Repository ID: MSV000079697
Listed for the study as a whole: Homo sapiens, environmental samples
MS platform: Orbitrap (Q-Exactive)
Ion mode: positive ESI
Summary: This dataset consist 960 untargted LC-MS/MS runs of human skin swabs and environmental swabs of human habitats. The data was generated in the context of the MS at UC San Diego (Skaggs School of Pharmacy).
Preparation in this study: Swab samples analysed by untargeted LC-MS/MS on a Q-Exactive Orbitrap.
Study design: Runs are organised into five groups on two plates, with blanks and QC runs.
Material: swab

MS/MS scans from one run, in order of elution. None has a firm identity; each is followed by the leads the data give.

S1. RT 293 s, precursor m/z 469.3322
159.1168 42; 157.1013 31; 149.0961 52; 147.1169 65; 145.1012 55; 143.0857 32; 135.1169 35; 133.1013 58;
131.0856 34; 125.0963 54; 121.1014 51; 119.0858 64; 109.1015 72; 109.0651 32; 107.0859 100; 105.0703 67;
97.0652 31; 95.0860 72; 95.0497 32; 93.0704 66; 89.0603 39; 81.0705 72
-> Best ion formula, uncertain: C30H45O4+. A better scan would help confirm this.
Fragment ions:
- m/z 159.1168 C12H15+
- m/z 157.1013 C12H13+
- m/z 149.0961 C10H13O+
- m/z 147.1169 C11H15+
- m/z 145.1012 C11H13+
- m/z 143.0857 C11H11+
- m/z 135.1169 C10H15+
- m/z 131.0856 C10H11+
- m/z 121.1014 C9H13+
- m/z 119.0858 C9H11+
- m/z 109.1015 C8H13+
- m/z 109.0651 C7H9O+
- m/z 107.0859 C8H11+
- m/z 105.0703 C8H9+
- m/z 97.0652 C6H9O+
- m/z 95.0860 C7H11+
- m/z 95.0497 C6H7O+
- m/z 93.0704 C7H9+
- m/z 81.0705 C6H9+

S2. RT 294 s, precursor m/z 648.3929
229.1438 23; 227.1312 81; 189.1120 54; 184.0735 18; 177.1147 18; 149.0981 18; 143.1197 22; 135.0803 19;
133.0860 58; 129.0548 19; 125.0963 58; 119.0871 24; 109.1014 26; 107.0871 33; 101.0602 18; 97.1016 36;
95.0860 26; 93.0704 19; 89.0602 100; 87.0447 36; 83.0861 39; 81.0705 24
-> Best ion formula, uncertain: C32H58NO12+. A better scan would help confirm this.
Fragment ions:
- m/z 229.1438 C12H21O4+
- m/z 227.1312 C15H17NO+•
- m/z 189.1120 C9H17O4+
- m/z 184.0735 C9H12O4+•
- m/z 177.1147 C11H15NO+•
- m/z 129.0548 C6H9O3+
- m/z 109.1014 C8H13+
- m/z 101.0602 C5H9O2+
- m/z 97.1016 C7H13+
- m/z 95.0860 C7H11+
- m/z 93.0704 C7H9+
- m/z 89.0602 C4H9O2+
- m/z 87.0447 C4H7O2+
- m/z 83.0861 C6H11+
- m/z 81.0705 C6H9+

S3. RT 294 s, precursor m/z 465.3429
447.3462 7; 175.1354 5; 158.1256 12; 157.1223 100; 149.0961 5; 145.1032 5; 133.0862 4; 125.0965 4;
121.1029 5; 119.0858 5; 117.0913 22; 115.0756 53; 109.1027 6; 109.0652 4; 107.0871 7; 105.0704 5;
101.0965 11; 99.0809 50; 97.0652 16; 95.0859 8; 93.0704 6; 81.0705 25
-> Likely formula C24H48O8 ([M+H]+, ion C24H49O8+).
Fragment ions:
- m/z 157.1223 C9H17O2+
- m/z 149.0961 C10H13O+
- m/z 119.0858 C9H11+
- m/z 117.0913 C6H13O2+
- m/z 115.0756 C6H11O2+
- m/z 109.0652 C7H9O+
- m/z 105.0704 C8H9+
- m/z 101.0965 C6H13O+
- m/z 99.0809 C6H11O+
- m/z 97.0652 C6H9O+
- m/z 95.0859 C7H11+
- m/z 93.0704 C7H9+
- m/z 81.0705 C6H9+
Chance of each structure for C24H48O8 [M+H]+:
- C=CCOCC(C)OCC(C)OCC(C)OCC(C)OCC(C)OCC(C)OCC(C)O (in silico), p=0.16
- CCC(C)(C)C(=O)OCC(C)OCC(C)OCC(C)OCC(C)OCC(C)OCC(C)O, p=0.03
- none of these, p=0.81

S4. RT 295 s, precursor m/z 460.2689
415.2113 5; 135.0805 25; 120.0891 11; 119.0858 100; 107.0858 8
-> Best ion formula, uncertain: C25H35N5NaO2+. A better scan would help confirm this.
Fragment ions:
- m/z 415.2113 C23H28N4NaO2+ loss of C2H7N
- m/z 119.0858 C9H11+
- m/z 107.0858 C8H11+

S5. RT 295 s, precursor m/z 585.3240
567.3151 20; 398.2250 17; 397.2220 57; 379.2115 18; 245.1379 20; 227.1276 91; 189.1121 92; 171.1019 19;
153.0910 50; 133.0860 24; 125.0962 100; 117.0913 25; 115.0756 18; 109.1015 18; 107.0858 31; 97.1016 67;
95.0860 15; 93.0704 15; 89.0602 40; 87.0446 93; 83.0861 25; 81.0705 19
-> Best ion formula, uncertain: C30H49O11+.
Fragment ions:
- m/z 567.3151 C30H47O10+ loss of H2O
- m/z 397.2220 C21H33O7+ loss of C9H16O4
- m/z 379.2115 C21H31O6+
- m/z 245.1379 C12H21O5+
- m/z 227.1276 C12H19O4+
- m/z 189.1121 C9H17O4+
- m/z 171.1019 C9H15O3+
- m/z 153.0910 C9H13O2+
- m/z 117.0913 C6H13O2+
- m/z 115.0756 C6H11O2+
- m/z 109.1015 C8H13+
- m/z 107.0858 C8H11+
- m/z 97.1016 C7H13+
- m/z 95.0860 C7H11+
- m/z 93.0704 C7H9+
- m/z 89.0602 C4H9O2+
- m/z 87.0446 C4H7O2+
- m/z 83.0861 C6H11+
- m/z 81.0705 C6H9+

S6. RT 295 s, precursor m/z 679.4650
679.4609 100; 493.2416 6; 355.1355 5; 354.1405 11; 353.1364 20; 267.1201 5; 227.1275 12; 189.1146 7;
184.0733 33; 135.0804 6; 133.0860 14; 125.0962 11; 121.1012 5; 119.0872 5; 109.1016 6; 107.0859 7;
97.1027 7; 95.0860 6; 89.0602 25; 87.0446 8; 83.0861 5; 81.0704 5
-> Low-mass fragments fit 121.1012 C9H13+, 109.1016 C8H13+, 107.0859 C8H11+, 95.0860 C7H11+, 89.0602 C4H9O2+, 87.0446 C4H7O2+, 83.0861 C6H11+, 81.0704 C6H9+. Commonly read as 89.0602 (polyethylene glycol unit), though other structures fit. Formula: undetermined. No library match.

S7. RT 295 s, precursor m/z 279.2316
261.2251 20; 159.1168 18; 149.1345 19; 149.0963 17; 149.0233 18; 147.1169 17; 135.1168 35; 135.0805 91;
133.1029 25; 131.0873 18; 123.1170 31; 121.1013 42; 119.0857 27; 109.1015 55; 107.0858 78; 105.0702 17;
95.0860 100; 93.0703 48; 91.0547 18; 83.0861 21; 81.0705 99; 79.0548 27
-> Formula candidates: C18H31O2+ (score 0.69, explains 78%). Under C18H31O2+: fragment formulas: 149.0963 C10H13O+, 147.1169 C11H15+, 135.1168 C10H15+, 123.1170 C9H15+, 121.1013 C9H13+, 119.0857 C9H11+, 109.1015 C8H13+, 107.0858 C8H11+, 105.0702 C8H9+, 95.0860 C7H11+, 93.0703 C7H9+, 91.0547 C7H7+, 83.0861 C6H11+, 81.0705 C6H9+, 79.0548 C6H7+. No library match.

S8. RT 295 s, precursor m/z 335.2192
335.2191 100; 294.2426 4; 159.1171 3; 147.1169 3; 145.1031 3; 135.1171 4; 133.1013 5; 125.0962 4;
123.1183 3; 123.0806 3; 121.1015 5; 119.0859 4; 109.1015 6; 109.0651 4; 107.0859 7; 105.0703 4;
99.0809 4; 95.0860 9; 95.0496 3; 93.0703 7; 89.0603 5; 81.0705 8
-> Likely formula C18H32O4 ([M+Na]+, ion C18H32NaO4+).
Fragment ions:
- m/z 335.2191 C18H32NaO4+ precursor
- m/z 159.1171 C12H15+ loss of C6H17NaO4
- m/z 147.1169 C11H15+ loss of C7H17NaO4
- m/z 135.1171 C10H15+
- m/z 121.1015 C9H13+
- m/z 119.0859 C9H11+
- m/z 109.1015 C8H13+
- m/z 109.0651 C7H9O+
- m/z 107.0859 C8H11+
- m/z 105.0703 C8H9+
- m/z 99.0809 C6H11O+
- m/z 95.0860 C7H11+
- m/z 95.0496 C6H7O+
- m/z 93.0703 C7H9+
- m/z 81.0705 C6H9+

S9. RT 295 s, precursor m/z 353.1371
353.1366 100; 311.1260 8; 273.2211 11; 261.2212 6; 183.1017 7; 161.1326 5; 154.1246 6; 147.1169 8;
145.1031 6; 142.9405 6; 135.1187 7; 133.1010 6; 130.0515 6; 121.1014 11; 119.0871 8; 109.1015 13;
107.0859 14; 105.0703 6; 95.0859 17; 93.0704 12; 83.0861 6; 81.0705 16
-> Best ion formula, uncertain: C19H22NaO5+.
Fragment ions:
- m/z 353.1366 C19H22NaO5+ precursor
- m/z 311.1260 C17H20NaO4+ loss of C2H2O
- m/z 183.1017 C10H15O3+ loss of C9H7NaO2
- m/z 161.1326 C12H17+ loss of C7H5NaO5
- m/z 147.1169 C11H15+
- m/z 121.1014 C9H13+
- m/z 109.1015 C8H13+
- m/z 107.0859 C8H11+
- m/z 105.0703 C8H9+
- m/z 95.0859 C7H11+
- m/z 93.0704 C7H9+
- m/z 83.0861 C6H11+
- m/z 81.0705 C6H9+

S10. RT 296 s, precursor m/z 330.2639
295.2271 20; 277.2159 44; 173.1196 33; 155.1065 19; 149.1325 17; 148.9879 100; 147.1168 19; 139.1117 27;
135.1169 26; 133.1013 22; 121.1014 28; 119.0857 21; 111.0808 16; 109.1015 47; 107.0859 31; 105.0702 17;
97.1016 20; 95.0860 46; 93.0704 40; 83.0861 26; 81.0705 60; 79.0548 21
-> Composition C18H36NO4+; not identified further.
Fragment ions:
- m/z 295.2271 C18H31O3+ loss of H2O + NH3
- m/z 277.2159 C18H29O2+ loss of 2 H2O + NH3
- m/z 173.1196 C12H15N+•
- m/z 155.1065 C9H15O2+ loss of C9H21NO2
- m/z 149.1325 C11H17+ loss of C7H19NO4
- m/z 147.1168 C11H15+ loss of C7H21NO4
- m/z 139.1117 C9H15O+ loss of C9H21NO3
- m/z 135.1169 C10H15+ loss of C8H21NO4
- m/z 121.1014 C9H13+
- m/z 119.0857 C9H11+
- m/z 111.0808 C7H11O+
- m/z 109.1015 C8H13+
- m/z 107.0859 C8H11+
- m/z 105.0702 C8H9+
- m/z 97.1016 C7H13+
- m/z 95.0860 C7H11+
- m/z 93.0704 C7H9+
- m/z 83.0861 C6H11+
- m/z 81.0705 C6H9+
- m/z 79.0548 C6H7+

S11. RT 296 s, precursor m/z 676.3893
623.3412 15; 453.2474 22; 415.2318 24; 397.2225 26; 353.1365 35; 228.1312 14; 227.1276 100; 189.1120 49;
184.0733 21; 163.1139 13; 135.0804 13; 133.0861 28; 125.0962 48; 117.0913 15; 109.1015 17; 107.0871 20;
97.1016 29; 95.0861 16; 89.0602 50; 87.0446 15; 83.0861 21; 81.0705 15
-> Low-mass fragments fit 117.0913 C6H13O2+, 109.1015 C8H13+, 97.1016 C7H13+, 95.0861 C7H11+, 89.0602 C4H9O2+, 87.0446 C4H7O2+, 83.0861 C6H11+, 81.0705 C6H9+. Commonly read as 89.0602 (polyethylene glycol unit), though other structures fit. Formula: undetermined. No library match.

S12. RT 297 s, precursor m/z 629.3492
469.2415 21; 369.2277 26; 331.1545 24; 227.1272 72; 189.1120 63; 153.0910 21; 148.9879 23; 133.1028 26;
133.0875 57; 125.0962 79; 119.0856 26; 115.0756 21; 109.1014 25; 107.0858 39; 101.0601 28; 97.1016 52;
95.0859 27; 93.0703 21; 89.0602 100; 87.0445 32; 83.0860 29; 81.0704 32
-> Best ion formula, uncertain: C32H53O12+. A better scan would help confirm this.
Fragment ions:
- m/z 369.2277 C20H33O6+
- m/z 331.1545 C19H23O5+
- m/z 227.1272 C12H19O4+
- m/z 189.1120 C9H17O4+
- m/z 153.0910 C9H13O2+
- m/z 119.0856 C9H11+
- m/z 115.0756 C6H11O2+
- m/z 109.1014 C8H13+
- m/z 107.0858 C8H11+
- m/z 101.0601 C5H9O2+
- m/z 97.1016 C7H13+
- m/z 95.0859 C7H11+
- m/z 93.0703 C7H9+
- m/z 89.0602 C4H9O2+
- m/z 87.0445 C4H7O2+
- m/z 83.0860 C6H11+
- m/z 81.0704 C6H9+

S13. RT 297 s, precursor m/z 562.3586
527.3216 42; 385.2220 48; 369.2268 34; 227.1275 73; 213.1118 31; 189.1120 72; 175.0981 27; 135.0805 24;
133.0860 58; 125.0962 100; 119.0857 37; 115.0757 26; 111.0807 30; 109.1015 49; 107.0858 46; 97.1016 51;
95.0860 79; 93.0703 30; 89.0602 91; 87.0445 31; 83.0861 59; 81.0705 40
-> Precursor loses H2O + NH3 to 527.3216. Formula candidates: C28H52NO10+ (score 0.72, explains 96%). Under C28H52NO10+: fragments: 527.3216 C28H47O9+, 385.2220 C20H33O7+, 369.2268 C20H33O6+, 227.1275 C12H19O4+, 213.1118 C11H17O4+, 189.1120 C9H17O4+, 119.0857 C9H11+, 115.0757 C6H11O2+, 111.0807 C7H11O+, 109.1015 C8H13+, 107.0858 C8H11+, 97.1016 C7H13+, 95.0860 C7H11+, 93.0703 C7H9+, 89.0602 C4H9O2+, 87.0445 C4H7O2+, 83.0861 C6H11+, 81.0705 C6H9+. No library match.

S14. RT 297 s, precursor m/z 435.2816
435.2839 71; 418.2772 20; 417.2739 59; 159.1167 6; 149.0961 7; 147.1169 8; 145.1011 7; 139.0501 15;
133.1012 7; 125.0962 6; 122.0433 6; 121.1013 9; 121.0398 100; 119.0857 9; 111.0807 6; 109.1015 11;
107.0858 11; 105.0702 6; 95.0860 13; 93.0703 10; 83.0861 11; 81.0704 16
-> Low-mass fragments fit 159.1167 C12H15+, 147.1169 C11H15+, 145.1011 C11H13+, 139.0501 C6H7N2O2+, 121.1013 C9H13+, 119.0857 C9H11+, 111.0807 C7H11O+, 109.1015 C8H13+, 107.0858 C8H11+, 105.0702 C8H9+, 95.0860 C7H11+, 93.0703 C7H9+, 83.0861 C6H11+, 81.0704 C6H9+. Formula: undetermined. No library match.

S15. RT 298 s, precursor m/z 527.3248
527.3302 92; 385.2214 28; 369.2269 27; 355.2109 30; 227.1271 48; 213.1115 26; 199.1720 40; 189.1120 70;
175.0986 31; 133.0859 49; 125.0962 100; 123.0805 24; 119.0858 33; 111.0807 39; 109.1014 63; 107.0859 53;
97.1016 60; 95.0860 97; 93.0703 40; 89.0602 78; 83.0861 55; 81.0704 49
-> Low-mass fragments fit 119.0858 C9H11+, 111.0807 C7H11O+, 109.1014 C8H13+, 107.0859 C8H11+, 97.1016 C7H13+, 95.0860 C7H11+, 93.0703 C7H9+, 89.0602 C4H9O2+, 83.0861 C6H11+, 81.0704 C6H9+. Commonly read as 89.0602 (polyethylene glycol unit), though other structures fit. Formula: undetermined. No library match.
